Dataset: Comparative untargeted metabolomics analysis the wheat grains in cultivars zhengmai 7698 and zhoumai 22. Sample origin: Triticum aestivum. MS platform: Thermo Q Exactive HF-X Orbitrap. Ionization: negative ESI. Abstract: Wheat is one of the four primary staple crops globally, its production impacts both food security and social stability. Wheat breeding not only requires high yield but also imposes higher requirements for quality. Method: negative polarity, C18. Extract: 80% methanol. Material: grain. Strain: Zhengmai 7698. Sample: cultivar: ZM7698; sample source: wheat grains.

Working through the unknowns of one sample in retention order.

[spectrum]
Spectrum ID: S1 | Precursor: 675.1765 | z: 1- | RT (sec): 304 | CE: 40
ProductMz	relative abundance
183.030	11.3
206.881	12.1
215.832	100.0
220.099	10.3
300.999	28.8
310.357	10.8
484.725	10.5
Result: Ion formula probably C26H36NaO19-. This ion alone may not settle the call. Some main peaks are unassigned, so the spectrum may be mixed.

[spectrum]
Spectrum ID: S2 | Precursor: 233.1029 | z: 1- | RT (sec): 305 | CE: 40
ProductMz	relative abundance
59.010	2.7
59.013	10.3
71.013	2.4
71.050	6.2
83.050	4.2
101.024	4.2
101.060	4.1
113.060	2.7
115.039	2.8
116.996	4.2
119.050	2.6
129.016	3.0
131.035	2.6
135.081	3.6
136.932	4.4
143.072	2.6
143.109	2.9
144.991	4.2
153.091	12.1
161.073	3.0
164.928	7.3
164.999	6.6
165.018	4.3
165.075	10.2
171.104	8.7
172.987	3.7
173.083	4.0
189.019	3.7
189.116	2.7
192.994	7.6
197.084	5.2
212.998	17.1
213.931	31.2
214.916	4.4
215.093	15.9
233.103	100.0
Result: Losses from the precursor: C5H8O4 to 101.060, C6H10O5 to 71.050.

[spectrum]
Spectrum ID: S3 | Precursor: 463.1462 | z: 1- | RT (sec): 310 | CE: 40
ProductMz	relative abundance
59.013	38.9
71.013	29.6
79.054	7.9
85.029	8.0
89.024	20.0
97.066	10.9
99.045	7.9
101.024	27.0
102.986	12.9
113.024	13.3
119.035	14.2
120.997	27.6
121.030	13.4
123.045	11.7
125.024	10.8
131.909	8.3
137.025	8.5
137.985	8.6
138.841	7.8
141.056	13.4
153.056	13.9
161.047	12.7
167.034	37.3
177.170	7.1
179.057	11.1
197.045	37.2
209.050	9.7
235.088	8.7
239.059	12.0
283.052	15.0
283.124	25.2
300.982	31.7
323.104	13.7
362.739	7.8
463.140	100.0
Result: Ion formula probably C19H27O13-. The spectrum may be mixed.

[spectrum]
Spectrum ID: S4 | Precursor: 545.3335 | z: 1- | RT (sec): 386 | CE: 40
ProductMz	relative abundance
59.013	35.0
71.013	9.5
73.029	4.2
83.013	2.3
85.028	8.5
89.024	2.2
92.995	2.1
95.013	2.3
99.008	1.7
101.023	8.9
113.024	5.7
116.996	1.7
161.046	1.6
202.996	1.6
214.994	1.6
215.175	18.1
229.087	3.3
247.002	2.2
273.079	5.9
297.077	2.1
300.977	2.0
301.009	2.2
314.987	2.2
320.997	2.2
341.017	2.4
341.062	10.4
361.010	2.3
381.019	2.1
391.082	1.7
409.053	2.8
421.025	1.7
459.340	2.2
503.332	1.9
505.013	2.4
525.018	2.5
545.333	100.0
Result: No confident match or formula. The spectrum may be mixed.

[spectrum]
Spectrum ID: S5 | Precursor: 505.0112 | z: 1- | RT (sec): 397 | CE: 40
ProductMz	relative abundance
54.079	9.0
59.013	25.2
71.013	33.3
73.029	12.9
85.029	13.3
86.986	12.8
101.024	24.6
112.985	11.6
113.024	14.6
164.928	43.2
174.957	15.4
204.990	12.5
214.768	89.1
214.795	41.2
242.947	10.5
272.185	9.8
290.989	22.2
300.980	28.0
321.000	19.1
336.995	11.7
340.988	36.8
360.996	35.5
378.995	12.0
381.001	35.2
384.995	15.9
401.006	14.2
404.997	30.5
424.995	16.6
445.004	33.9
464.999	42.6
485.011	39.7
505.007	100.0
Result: Not annotated. The spectrum may be mixed.

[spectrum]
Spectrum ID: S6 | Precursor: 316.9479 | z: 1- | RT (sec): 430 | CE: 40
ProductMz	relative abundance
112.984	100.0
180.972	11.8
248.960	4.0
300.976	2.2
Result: Likely salt cluster ion: C5HO6F6Na2-. Confidence 0.95.

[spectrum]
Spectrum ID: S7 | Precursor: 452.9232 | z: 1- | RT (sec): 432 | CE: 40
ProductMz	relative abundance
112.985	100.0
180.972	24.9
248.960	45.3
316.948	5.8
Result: Likely inorganic or metal-containing ion. Confidence 0.80.

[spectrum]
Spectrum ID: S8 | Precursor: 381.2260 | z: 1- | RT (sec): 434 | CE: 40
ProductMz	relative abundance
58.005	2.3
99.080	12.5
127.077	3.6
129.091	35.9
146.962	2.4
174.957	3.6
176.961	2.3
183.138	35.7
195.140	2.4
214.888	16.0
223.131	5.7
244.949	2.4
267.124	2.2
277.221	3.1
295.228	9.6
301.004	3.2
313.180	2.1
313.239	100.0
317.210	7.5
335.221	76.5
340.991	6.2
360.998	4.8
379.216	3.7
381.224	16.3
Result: Ion formula C19H34NaO6-; adduct and structure open. This ion alone may not settle the call.
